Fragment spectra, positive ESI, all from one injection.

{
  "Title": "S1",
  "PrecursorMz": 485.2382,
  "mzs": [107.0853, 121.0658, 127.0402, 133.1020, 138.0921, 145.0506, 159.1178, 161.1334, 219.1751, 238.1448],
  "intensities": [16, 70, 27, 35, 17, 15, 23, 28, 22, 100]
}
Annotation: Neutral losses: C12H20O10 to 161.1334. Fragments with one fitting formula: 161.1334 C12H17+, 159.1178 C12H15+, 138.0921 C8H12NO+, 133.1020 C10H13+, 121.0658 C8H9O+, 107.0853 C8H11+. It comes off at 236 s.

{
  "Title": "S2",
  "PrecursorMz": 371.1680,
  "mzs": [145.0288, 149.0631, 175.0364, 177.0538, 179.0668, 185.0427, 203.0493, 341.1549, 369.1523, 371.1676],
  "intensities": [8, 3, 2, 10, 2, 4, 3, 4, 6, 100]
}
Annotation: Ion formula probably C16H28NaO8+. It comes off at 182 s.

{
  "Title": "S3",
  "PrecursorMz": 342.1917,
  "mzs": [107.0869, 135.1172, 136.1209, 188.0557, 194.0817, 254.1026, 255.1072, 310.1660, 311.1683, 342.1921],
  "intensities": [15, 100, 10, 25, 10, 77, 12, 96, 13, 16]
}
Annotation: Ion formula probably C17H28NO6+. It comes off at 210 s.
Assigned peaks: 135.1172 = C10H15+; 188.0557 = C7H10NO5+; 194.0817 = C10H12NO3+; 254.1026 = C12H16NO5+; 310.1660 = C16H24NO5+; 342.1921 = C17H28NO6+ precursor

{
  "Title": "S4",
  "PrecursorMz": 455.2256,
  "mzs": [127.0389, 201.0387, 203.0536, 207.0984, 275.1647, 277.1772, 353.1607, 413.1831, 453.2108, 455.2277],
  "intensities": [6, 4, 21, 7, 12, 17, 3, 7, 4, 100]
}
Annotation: Likely formula C21H36O9 ([M+Na]+, ion C21H36NaO9+). It comes off at 225 s.
Assigned peaks: 127.0389 = C6H7O3+; 203.0536 = C6H12NaO6+; 277.1772 = C15H26NaO3+; 353.1607 = C18H25O7+; 455.2277 = C21H36NaO9+ precursor

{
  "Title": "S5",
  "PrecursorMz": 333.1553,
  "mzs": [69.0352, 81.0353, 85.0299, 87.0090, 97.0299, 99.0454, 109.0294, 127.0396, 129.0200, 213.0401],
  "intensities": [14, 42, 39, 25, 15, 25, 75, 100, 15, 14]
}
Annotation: Fragments with one fitting formula: 127.0396 C6H7O3+, 109.0294 C6H5O2+. It comes off at 260 s.

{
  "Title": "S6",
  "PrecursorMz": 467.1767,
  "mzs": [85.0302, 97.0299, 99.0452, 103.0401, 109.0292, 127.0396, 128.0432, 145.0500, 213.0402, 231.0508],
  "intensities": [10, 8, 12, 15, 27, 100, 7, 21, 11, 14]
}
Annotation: Likely formula C19H30O13 ([M+H]+, ion C19H31O13+). It comes off at 230 s.
Assigned peaks: 99.0452 = C5H7O2+; 103.0401 = C4H7O3+; 109.0292 = C6H5O2+; 127.0396 = C6H7O3+; 145.0500 = C6H9O4+; 213.0402 = C9H9O6+; 231.0508 = C9H11O7+

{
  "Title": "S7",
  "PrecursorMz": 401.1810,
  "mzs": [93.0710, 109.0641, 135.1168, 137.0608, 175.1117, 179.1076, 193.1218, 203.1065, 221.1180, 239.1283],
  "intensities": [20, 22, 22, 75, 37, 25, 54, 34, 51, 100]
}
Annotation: Likely formula C19H28O9 ([M+H]+, ion C19H29O9+). It comes off at 123 s.
Assigned peaks: 93.0710 = C7H9+; 135.1168 = C10H15+; 137.0608 = C8H9O2+; 175.1117 = C12H15O+; 179.1076 = C11H15O2+; 203.1065 = C13H15O2+; 221.1180 = C13H17O3+; 239.1283 = C13H19O4+

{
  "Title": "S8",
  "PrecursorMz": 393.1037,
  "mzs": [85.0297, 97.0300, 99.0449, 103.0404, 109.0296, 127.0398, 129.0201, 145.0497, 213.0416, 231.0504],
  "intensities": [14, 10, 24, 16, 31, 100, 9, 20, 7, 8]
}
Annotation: Fragments with one fitting formula: 127.0398 C6H7O3+, 99.0449 C5H7O2+. It comes off at 229 s.

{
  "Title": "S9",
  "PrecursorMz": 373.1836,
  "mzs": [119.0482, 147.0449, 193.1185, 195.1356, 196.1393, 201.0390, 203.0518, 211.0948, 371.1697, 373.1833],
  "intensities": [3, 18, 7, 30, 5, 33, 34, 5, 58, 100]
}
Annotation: Likely formula C16H30O8 ([M+Na]+, ion C16H30NaO8+). It comes off at 124 s.

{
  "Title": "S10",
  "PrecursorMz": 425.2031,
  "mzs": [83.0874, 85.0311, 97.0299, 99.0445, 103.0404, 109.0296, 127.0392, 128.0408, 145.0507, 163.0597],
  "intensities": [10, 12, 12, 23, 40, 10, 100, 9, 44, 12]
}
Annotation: Fragments with one fitting formula: 127.0392 C6H7O3+, 99.0445 C5H7O2+. It comes off at 195 s.

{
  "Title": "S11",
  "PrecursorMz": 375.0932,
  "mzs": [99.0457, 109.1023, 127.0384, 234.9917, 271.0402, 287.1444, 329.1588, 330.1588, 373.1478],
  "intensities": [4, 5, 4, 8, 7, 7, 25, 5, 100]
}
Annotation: Ion formula probably C15H19O11+. Another ion of the same compound would help confirm this. Some main peaks are unassigned, so the spectrum may be mixed. It comes off at 259 s.

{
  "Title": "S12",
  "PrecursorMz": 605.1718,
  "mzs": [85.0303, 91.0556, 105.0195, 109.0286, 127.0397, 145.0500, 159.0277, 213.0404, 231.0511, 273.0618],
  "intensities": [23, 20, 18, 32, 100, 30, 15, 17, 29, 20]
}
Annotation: Likely formula C25H32O17 ([M+H]+, ion C25H33O17+). It comes off at 213 s.
Assigned peaks: 105.0195 = C3H5O4+; 109.0286 = C6H5O2+; 127.0397 = C6H7O3+; 145.0500 = C6H9O4+; 213.0404 = C9H9O6+; 231.0511 = C9H11O7+; 273.0618 = C11H13O8+

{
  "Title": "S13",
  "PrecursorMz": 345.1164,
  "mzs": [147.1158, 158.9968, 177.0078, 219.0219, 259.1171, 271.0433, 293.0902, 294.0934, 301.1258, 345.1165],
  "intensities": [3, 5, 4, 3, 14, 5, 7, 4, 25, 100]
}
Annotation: Likely formula C13H22O9 ([M+Na]+, ion C13H22NaO9+). It comes off at 177 s.
Assigned peaks: 259.1171 = C10H20NaO6+; 271.0433 = C9H12NaO8+; 301.1258 = C12H22NaO7+; 345.1165 = C13H22NaO9+ precursor
Possible structures for C13H22O9 [M+Na]+ (probability): CCCCOC1OC(COC(=O)CC(=O)O)C(O)C(O)C1O (in silico), p=14%; CCC(C)OC1OC(COC(=O)CC(=O)O)C(O)C(O)C1O (in silico), p=3%; other, p=83%

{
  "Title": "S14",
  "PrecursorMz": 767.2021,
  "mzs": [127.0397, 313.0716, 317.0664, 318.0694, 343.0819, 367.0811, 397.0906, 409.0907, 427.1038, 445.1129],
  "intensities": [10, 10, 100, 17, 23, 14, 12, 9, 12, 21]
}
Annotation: Ion formula probably C34H39O20+. It comes off at 219 s.
Assigned peaks: 127.0397 = C6H7O3+; 313.0716 = C17H13O6+; 317.0664 = C16H13O7+; 343.0819 = C18H15O7+; 367.0811 = C20H15O7+; 427.1038 = C22H19O9+; 445.1129 = C22H21O10+

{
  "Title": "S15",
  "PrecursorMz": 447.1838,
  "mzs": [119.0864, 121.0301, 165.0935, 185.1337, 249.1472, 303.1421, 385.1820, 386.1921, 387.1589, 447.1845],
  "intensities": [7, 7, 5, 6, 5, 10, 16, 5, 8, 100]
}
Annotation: Ion formula probably C18H32NaO11+. Another ion of the same compound would help confirm this. It comes off at 195 s.

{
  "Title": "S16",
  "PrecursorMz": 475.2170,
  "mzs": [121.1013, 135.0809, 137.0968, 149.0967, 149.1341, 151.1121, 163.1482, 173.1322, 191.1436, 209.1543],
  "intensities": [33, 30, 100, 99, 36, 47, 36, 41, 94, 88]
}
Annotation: Likely formula C22H34O11 ([M+H]+, ion C22H35O11+). It comes off at 233 s.
Assigned peaks: 121.1013 = C9H13+; 135.0809 = C9H11O+; 137.0968 = C9H13O+; 149.0967 = C10H13O+; 151.1121 = C10H15O+; 163.1482 = C12H19+; 173.1322 = C13H17+; 191.1436 = C13H19O+; 209.1543 = C13H21O2+

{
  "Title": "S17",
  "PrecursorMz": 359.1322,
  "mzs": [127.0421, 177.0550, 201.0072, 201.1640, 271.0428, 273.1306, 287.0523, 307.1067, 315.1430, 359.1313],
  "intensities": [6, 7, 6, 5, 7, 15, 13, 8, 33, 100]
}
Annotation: Ion formula probably C14H24NaO9+. It comes off at 226 s.

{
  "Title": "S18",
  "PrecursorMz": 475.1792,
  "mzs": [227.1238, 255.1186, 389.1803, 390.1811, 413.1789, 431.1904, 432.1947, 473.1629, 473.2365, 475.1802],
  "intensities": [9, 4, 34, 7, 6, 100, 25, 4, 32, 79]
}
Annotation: Ion formula probably C19H32NaO12+. It comes off at 180 s.
Assigned peaks: 389.1803 = C16H30NaO9+; 413.1789 = C18H30NaO9+; 431.1904 = C18H32NaO10+; 475.1802 = C19H32NaO12+ precursor

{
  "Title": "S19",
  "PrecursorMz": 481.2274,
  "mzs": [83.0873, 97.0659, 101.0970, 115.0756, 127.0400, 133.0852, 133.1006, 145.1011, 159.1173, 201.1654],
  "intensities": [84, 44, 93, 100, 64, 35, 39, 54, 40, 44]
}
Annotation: Ion formula probably C21H37O12+. It comes off at 255 s.
Assigned peaks: 97.0659 = C6H9O+; 101.0970 = C6H13O+; 115.0756 = C6H11O2+; 127.0400 = C6H7O3+; 145.1011 = C11H13+; 159.1173 = C12H15+; 201.1654 = C15H21+

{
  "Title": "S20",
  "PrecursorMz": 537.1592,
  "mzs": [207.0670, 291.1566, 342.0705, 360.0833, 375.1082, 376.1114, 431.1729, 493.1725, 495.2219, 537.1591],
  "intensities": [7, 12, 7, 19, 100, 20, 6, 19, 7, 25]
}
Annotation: Likely formula C23H30O13 ([M+Na]+, ion C23H30NaO13+). Another ion of the same compound would help confirm this. It comes off at 258 s.
Assigned peaks: 291.1566 = C15H24NaO4+; 360.0833 = C16H17NaO8+•; 375.1082 = C19H19O8+; 537.1591 = C23H30NaO13+ precursor

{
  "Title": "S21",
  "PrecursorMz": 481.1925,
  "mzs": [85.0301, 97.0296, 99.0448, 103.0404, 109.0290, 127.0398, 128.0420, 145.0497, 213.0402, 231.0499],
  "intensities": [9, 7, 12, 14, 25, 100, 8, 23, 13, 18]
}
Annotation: Ion formula probably C20H33O13+. It comes off at 252 s.
Assigned peaks: 97.0296 = C5H5O2+; 99.0448 = C5H7O2+; 109.0290 = C6H5O2+; 127.0398 = C6H7O3+; 145.0497 = C6H9O4+; 213.0402 = C9H9O6+; 231.0499 = C9H11O7+

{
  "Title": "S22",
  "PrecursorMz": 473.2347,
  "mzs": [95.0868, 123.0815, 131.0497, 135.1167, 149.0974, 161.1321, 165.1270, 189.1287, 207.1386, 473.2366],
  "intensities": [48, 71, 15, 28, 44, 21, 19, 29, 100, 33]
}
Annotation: Fragments with one fitting formula: 135.1167 C10H15+, 123.0815 C8H11O+. It comes off at 212 s.

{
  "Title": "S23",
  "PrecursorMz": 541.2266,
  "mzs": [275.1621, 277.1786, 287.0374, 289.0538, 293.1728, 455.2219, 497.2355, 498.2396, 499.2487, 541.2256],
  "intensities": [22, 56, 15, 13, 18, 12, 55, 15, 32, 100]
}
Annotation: Likely formula C24H38O12 ([M+Na]+, ion C24H38NaO12+). It comes off at 251 s.
Assigned peaks: 275.1621 = C15H24NaO3+; 277.1786 = C15H26NaO3+; 287.0374 = C9H12NaO9+; 289.0538 = C9H14NaO9+; 293.1728 = C15H26NaO4+; 497.2355 = C23H38NaO10+; 541.2256 = C24H38NaO12+ precursor

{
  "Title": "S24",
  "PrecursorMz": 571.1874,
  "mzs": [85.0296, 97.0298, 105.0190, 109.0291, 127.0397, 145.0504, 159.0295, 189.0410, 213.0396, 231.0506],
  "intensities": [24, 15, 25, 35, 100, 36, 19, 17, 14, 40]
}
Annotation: Ion formula probably C22H35O17+. It comes off at 192 s.
Assigned peaks: 85.0296 = C4H5O2+; 105.0190 = C3H5O4+; 109.0291 = C6H5O2+; 127.0397 = C6H7O3+; 145.0504 = C6H9O4+; 159.0295 = C6H7O5+; 189.0410 = C7H9O6+; 213.0396 = C9H9O6+; 231.0506 = C9H11O7+

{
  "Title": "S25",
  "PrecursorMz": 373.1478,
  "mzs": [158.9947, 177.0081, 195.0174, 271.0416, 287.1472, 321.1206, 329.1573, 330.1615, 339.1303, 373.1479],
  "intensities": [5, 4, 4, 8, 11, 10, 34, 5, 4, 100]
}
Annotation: Likely formula C15H26O9 ([M+Na]+, ion C15H26NaO9+). It comes off at 260 s.

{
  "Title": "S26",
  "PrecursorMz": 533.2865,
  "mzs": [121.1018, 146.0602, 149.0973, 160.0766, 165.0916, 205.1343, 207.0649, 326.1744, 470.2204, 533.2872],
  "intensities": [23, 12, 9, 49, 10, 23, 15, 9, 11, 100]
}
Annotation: Fragments with one fitting formula: 121.1018 C9H13+. It comes off at 238 s.

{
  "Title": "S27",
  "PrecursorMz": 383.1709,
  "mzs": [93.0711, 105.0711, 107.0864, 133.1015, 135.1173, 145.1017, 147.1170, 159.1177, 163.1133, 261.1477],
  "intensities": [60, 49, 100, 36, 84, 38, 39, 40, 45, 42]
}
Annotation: Ion formula probably C19H27O8+. Another ion of the same compound would help confirm this. It comes off at 236 s.
Assigned peaks: 93.0711 = C7H9+; 105.0711 = C8H9+; 107.0864 = C8H11+; 133.1015 = C10H13+; 135.1173 = C10H15+; 145.1017 = C11H13+; 147.1170 = C11H15+; 159.1177 = C12H15+; 163.1133 = C11H15O+

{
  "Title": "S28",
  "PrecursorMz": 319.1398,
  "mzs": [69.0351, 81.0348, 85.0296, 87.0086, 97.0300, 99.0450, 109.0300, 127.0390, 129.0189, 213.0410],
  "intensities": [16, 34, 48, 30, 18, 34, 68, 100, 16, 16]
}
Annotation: Fragments with one fitting formula: 129.0189 C5H5O4+, 99.0450 C5H7O2+, 87.0086 C3H3O3+. It comes off at 226 s.

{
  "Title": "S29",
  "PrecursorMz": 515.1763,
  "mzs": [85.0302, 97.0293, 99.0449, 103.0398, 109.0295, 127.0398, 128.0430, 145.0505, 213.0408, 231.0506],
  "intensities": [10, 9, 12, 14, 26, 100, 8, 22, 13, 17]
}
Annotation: Likely formula C23H30O13 ([M+H]+, ion C23H31O13+). It comes off at 258 s.
Assigned peaks: 97.0293 = C5H5O2+; 99.0449 = C5H7O2+; 103.0398 = C4H7O3+; 109.0295 = C6H5O2+; 127.0398 = C6H7O3+; 145.0505 = C6H9O4+; 213.0408 = C9H9O6+; 231.0506 = C9H11O7+

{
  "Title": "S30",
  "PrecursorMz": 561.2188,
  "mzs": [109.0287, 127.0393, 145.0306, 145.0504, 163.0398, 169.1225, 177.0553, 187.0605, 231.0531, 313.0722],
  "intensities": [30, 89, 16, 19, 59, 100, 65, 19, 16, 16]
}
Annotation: Likely formula C25H36O14 ([M+H]+, ion C25H37O14+). It comes off at 247 s.
Assigned peaks: 109.0287 = C6H5O2+; 127.0393 = C6H7O3+; 145.0504 = C6H9O4+; 163.0398 = C9H7O3+; 169.1225 = C10H17O2+; 177.0553 = C10H9O3+; 187.0605 = C8H11O5+

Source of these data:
Source given for the study: food metagenome
Instrument: maXis
Preparation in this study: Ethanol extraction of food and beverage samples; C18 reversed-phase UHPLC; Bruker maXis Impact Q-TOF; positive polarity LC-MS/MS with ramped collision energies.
Material: food and beverage
Method: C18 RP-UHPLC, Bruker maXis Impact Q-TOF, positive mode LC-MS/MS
Extract: ethanol
Data set: Global Foodomics dataset 3500
Keywords: food
Repository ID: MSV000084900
